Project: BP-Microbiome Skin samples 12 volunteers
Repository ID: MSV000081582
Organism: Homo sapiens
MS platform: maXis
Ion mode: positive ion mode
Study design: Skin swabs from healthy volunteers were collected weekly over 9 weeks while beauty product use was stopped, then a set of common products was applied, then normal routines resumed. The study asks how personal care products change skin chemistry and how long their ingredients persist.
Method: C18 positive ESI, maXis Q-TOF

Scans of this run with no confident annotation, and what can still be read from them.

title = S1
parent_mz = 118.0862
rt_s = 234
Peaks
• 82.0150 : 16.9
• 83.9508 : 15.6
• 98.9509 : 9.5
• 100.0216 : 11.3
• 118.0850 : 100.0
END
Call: Best ion formula, uncertain: C5H12NO2+.

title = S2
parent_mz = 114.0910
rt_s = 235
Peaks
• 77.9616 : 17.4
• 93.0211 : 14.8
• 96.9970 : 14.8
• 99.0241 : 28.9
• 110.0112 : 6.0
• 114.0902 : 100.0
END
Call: Best ion formula, uncertain: C6H12NO+. A better scan would help confirm this.

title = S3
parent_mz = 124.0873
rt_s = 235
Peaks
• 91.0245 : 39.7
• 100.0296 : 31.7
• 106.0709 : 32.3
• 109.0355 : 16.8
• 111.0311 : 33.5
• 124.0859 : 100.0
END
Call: Best ion formula, uncertain: C6H10N3+. A better scan would help confirm this.

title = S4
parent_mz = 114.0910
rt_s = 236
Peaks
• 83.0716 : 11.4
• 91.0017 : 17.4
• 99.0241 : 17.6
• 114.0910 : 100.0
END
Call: Best ion formula, uncertain: C6H12NO+.

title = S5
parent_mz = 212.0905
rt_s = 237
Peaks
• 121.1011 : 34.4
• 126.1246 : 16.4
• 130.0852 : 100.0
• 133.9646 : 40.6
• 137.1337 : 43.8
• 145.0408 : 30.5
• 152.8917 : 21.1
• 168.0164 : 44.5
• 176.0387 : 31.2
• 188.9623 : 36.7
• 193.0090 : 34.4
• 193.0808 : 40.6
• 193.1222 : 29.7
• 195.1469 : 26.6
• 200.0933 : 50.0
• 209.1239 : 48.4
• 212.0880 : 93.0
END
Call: Unknown.

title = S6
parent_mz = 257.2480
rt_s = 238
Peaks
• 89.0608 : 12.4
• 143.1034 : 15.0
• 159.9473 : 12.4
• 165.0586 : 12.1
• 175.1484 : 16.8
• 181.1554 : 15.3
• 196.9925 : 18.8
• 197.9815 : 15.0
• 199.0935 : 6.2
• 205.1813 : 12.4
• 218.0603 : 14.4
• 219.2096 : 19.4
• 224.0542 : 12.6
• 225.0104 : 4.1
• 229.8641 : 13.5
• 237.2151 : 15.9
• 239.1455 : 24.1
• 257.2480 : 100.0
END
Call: Best ion formula, uncertain: C16H33O2+. A better scan would help confirm this.

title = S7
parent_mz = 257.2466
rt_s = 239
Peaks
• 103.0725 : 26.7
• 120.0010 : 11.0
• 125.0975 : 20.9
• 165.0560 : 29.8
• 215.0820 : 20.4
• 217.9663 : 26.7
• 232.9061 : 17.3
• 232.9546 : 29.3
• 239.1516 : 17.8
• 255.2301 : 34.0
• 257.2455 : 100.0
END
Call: Best ion formula, uncertain: C16H33O2+. A better scan would help confirm this.

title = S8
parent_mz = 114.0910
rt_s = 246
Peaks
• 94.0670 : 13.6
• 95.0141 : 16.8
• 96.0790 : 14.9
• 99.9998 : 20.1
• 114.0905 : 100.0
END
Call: Best ion formula, uncertain: C6H12NO+.
